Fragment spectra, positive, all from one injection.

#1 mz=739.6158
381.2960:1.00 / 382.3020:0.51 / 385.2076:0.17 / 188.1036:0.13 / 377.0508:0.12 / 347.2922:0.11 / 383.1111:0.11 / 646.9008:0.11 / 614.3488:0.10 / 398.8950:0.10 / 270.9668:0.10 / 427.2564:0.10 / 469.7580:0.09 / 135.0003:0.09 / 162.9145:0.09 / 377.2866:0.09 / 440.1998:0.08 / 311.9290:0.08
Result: Best ion formula, uncertain: C42H84NaO8+. This scan alone may not settle the call. Retention 8.5 min.

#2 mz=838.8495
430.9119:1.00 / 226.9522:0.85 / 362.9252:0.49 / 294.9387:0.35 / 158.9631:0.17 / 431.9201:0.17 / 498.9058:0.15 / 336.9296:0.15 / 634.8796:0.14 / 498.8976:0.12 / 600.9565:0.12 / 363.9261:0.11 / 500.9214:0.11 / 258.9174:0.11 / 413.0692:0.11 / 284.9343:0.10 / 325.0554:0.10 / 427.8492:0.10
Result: Probably not a sample metabolite as such: salt cluster ion, C12H12O24Na13+. This scan alone may not settle the call. Retention 11.6 min.

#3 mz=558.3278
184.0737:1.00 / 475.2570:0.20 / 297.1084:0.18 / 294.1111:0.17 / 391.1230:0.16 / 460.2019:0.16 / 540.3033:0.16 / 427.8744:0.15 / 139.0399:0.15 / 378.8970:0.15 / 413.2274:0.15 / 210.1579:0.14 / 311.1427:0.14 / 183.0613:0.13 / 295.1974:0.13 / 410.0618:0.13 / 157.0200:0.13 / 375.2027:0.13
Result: Tentatively CCCCCCCCCCCCCCCC(=O)Nc1cc([N+](=O)[O-])ccc1OP(=O)(O)OCC[N+](C)(C)C or a related isomer (C27H49N3O7P, [M]+). This scan alone may not settle the call. Retention 5.1 min.
Ranked candidates for C27H49N3O7P [M]+: CCCCCCCCCCCCCCCC(=O)Nc1cc([N+](=O)[O-])ccc1OP(=O)(O)OCC[N+](C)(C)C 63%; not listed 37%
Fragment ions: 139.0399 C7H7O3+; 210.1579 C11H20N3O+; 311.1427 C16H24O4P+; 375.2027 C17H32N2O5P+

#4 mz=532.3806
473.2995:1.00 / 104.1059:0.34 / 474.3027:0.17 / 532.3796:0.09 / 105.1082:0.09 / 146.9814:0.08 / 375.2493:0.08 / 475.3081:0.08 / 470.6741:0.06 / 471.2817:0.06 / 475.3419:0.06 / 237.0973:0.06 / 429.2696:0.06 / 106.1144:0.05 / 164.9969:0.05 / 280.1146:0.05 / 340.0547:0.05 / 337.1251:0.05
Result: Ion C26H56NNaO6P+, likely [M+Na]+ of C26H56NO6P; structure open. Likely class: Glycerophospholipids. This scan alone may not settle the call. Retention 7.0 min.
Fragment ions: 104.1059 C5H14NO+; 146.9814 C2H5NaO4P+; 429.2696 C21H43NaO5P+; 473.2995 C23H47NaO6P+ (C3H9N lost); 532.3796 C26H56NNaO6P+ precursor

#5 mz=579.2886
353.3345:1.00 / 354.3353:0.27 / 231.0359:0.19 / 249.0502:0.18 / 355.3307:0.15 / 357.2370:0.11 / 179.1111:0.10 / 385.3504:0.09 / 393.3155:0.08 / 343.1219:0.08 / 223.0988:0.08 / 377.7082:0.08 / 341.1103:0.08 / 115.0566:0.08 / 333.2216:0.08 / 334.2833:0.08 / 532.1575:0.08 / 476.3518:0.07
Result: Best ion formula, uncertain: C25H48NaO11S+. This scan alone may not settle the call. Some main peaks are unassigned, so the spectrum may be mixed. Retention 6.3 min.

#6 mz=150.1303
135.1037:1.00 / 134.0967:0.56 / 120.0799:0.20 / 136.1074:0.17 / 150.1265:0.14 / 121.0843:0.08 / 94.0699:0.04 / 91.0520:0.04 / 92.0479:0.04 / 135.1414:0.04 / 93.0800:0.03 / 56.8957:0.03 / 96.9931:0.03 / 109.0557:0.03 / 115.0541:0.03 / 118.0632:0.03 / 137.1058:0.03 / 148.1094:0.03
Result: Best ion formula, uncertain: C10H16N+. Retention 4.3 min.
Fragment ions: 120.0799 C8H10N+ (C2H6 lost); 134.0967 C9H12N+ (CH4 lost); 150.1265 C10H16N+ precursor

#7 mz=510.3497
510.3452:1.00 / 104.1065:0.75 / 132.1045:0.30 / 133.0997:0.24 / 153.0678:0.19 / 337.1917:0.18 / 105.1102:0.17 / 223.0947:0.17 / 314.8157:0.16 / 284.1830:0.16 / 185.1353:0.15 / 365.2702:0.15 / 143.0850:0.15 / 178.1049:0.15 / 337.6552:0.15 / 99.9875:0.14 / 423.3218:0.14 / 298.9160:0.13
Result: Best ion formula, uncertain: C28H48NO7+. This scan alone may not settle the call. Retention 5.6 min.

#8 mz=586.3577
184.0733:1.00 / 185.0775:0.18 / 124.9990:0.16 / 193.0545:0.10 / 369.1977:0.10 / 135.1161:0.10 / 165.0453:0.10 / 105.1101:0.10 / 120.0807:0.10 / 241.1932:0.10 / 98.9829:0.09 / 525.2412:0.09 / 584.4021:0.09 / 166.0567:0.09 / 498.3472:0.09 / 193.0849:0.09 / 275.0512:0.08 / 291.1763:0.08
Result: Tentatively the lipid PC 22:4 (C30H52NO8P, [M+H]+). This scan alone may not settle the call. Retention 5.4 min.
Fragment ions: 98.9829 H4O4P+; 120.0807 C8H10N+; 124.9990 C2H6O4P+; 135.1161 C10H15+; 184.0733 C5H15NO4P+; 193.0849 C11H13O3+; 241.1932 C18H25+; 291.1763 C21H23O+

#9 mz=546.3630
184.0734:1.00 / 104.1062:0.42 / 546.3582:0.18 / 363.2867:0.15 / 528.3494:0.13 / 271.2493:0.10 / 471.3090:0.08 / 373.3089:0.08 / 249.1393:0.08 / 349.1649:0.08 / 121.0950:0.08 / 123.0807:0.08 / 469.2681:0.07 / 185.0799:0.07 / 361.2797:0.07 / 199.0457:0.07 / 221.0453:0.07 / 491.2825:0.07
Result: Tentatively the lipid LPC 20:3 (C28H52NO7P, [M+H]+). This scan alone may not settle the call. Retention 6.3 min.
Fragment ions: 104.1062 C5H14NO+; 123.0807 C8H11O+; 184.0734 C5H15NO4P+; 185.0799 C9H13O4+; 363.2867 C23H39O3+; 373.3089 C25H41O2+; 469.2681 C25H42O6P+ (C3H11NO lost); 528.3494 C28H51NO6P+ (H2O lost); 546.3582 C28H53NO7P+ precursor

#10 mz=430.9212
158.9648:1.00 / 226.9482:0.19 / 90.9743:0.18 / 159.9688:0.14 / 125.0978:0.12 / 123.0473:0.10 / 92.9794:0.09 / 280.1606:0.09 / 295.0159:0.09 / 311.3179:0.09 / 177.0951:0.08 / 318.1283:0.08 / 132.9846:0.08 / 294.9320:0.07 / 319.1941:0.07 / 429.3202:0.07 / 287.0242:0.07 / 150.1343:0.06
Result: Reads as inorganic or metal-containing ion. This scan alone may not settle the call. Retention 10.5 min.

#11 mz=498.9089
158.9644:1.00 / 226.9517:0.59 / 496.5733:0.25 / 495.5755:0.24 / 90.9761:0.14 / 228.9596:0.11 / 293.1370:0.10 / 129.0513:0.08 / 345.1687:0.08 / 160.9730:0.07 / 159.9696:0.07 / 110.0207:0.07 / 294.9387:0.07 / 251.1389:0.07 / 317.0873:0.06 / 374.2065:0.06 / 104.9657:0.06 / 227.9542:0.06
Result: Reads as inorganic or metal-containing ion. This scan alone may not settle the call. Retention 10.7 min.

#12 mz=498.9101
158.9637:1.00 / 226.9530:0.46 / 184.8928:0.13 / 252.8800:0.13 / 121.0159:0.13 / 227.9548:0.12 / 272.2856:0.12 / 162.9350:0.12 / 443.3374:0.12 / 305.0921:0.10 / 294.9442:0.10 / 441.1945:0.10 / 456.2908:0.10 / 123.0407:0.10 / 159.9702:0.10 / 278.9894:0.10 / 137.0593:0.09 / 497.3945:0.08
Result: Reads as inorganic or metal-containing ion. This scan alone may not settle the call. Retention 9.9 min.

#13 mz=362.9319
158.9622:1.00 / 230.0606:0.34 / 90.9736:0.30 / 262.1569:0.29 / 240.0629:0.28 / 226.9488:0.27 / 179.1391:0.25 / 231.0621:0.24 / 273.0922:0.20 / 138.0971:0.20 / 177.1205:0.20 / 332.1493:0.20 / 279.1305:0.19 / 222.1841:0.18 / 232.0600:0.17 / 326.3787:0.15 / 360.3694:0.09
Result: Reads as inorganic or metal-containing ion. This scan alone may not settle the call. Retention 11.0 min.

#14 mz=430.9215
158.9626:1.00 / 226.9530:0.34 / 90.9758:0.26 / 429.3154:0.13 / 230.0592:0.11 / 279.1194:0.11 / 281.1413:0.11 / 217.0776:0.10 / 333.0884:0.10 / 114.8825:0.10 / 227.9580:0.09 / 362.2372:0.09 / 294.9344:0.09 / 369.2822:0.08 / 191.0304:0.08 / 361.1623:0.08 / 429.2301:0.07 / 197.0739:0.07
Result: Reads as inorganic or metal-containing ion. This scan alone may not settle the call. Retention 11.6 min.

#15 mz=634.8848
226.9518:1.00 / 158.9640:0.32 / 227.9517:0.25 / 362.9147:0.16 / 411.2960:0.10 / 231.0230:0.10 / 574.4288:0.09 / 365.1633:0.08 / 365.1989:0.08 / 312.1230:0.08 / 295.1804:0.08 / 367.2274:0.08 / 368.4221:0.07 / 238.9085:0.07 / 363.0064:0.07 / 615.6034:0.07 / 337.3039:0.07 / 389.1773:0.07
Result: Reads as inorganic or metal-containing ion. This scan alone may not settle the call. Retention 10.0 min.

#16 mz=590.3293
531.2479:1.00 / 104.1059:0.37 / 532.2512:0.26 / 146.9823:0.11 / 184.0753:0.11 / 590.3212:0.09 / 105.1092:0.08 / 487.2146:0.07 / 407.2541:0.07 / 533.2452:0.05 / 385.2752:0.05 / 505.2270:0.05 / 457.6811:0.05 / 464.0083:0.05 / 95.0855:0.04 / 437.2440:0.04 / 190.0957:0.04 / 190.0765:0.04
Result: Likely the lipid LPC 22:6 (C30H50NO7P, [M+Na]+). This scan alone may not settle the call. Retention 6.1 min.
Fragment ions: 95.0855 C7H11+; 104.1059 C5H14NO+; 505.2270 C25H39NaO7P+ (C5H11N lost); 531.2479 C27H41NaO7P+ (C3H9N lost); 590.3212 C30H50NNaO7P+ precursor

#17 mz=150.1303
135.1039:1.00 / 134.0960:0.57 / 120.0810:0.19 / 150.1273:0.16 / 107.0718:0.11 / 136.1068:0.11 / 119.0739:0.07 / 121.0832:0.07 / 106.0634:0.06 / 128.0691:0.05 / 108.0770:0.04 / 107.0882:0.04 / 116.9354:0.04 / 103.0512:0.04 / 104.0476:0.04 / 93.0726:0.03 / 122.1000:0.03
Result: Best ion formula, uncertain: C10H16N+. Retention 3.8 min.
Fragment ions: 106.0634 C7H8N+ (C3H8 lost); 120.0810 C8H10N+ (C2H6 lost); 134.0960 C9H12N+ (CH4 lost); 150.1273 C10H16N+ precursor

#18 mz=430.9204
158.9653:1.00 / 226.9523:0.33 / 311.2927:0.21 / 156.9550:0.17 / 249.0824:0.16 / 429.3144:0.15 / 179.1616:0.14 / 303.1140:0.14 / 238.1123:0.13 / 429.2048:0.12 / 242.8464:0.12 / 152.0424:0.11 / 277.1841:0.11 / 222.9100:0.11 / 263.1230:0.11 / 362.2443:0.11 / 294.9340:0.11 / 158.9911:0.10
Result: Reads as inorganic or metal-containing ion. This scan alone may not settle the call. Retention 9.9 min.

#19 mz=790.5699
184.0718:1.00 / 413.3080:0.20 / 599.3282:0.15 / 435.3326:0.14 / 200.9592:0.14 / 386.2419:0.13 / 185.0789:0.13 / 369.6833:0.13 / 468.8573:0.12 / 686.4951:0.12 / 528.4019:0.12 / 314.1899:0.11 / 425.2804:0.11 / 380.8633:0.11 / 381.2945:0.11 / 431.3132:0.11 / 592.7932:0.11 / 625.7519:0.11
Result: Best ion formula, uncertain: C42H81NO10P+. This scan alone may not settle the call. Retention 8.6 min.
Fragment ions: 184.0718 C5H15NO4P+; 185.0789 C9H13O4+; 431.3132 C27H43O4+; 435.3326 C23H47O7+; 528.4019 C26H59NO7P+

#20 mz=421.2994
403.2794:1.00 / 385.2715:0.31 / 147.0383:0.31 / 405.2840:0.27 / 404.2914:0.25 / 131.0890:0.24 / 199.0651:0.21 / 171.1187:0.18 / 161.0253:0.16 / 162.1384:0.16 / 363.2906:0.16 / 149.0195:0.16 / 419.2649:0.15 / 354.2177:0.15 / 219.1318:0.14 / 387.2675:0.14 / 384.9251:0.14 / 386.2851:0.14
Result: Best ion formula, uncertain: C25H41O5+. This scan alone may not settle the call. Some main peaks are unassigned, so the spectrum may be mixed. Retention 7.3 min.

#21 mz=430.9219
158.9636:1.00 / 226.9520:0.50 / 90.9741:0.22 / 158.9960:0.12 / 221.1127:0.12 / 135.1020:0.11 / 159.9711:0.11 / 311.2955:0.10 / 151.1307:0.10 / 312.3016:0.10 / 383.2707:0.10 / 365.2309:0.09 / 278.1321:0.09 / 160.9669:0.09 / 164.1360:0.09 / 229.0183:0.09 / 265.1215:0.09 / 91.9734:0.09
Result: Reads as inorganic or metal-containing ion. This scan alone may not settle the call. Retention 11.0 min.

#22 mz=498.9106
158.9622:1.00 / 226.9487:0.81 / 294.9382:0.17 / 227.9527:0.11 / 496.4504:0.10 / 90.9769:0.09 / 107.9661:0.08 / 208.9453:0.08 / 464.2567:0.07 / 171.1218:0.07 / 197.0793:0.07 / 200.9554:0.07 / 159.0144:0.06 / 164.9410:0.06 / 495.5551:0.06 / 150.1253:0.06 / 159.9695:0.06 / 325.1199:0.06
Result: Reads as inorganic or metal-containing ion. Retention 11.3 min.

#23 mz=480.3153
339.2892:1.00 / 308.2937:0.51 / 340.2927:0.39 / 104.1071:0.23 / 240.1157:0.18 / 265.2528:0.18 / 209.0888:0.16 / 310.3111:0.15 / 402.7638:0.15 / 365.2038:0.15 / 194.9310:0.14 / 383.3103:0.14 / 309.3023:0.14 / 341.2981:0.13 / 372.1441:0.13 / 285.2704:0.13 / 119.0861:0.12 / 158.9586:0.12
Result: Best ion formula, uncertain: C23H47NO7P+. This scan alone may not settle the call. Retention 6.7 min.
Fragment ions: 104.1071 C5H14NO+; 119.0861 C9H11+; 265.2528 C18H33O+; 308.2937 C20H38NO+; 310.3111 C20H40NO+; 339.2892 C21H39O3+

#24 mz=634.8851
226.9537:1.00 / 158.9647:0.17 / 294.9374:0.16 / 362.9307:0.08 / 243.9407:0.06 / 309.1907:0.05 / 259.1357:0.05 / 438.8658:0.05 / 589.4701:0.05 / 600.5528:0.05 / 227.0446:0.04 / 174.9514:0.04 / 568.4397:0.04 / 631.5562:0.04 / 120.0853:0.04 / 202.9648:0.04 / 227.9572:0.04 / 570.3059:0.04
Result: Reads as inorganic or metal-containing ion. This scan alone may not settle the call. Retention 11.1 min.

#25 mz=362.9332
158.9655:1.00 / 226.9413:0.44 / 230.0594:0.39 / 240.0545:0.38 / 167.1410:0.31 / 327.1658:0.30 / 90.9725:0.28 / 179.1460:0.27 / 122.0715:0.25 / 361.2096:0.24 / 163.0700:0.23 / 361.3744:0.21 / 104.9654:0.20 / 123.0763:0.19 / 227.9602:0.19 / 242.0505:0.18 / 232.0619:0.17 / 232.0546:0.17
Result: Reads as inorganic or metal-containing ion. This scan alone may not settle the call. Retention 10.4 min.

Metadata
Source: Acropora yongei
Mass spectrometer: maXis
Study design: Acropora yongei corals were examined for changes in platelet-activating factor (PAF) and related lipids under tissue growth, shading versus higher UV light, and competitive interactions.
Method: C18 UPLC, positive ESI, maXis Q-TOF
Material: coral tissue extract
Extract: 70% methanol
Study: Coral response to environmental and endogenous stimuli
Tags: coral, bleaching, growth, ontogeny
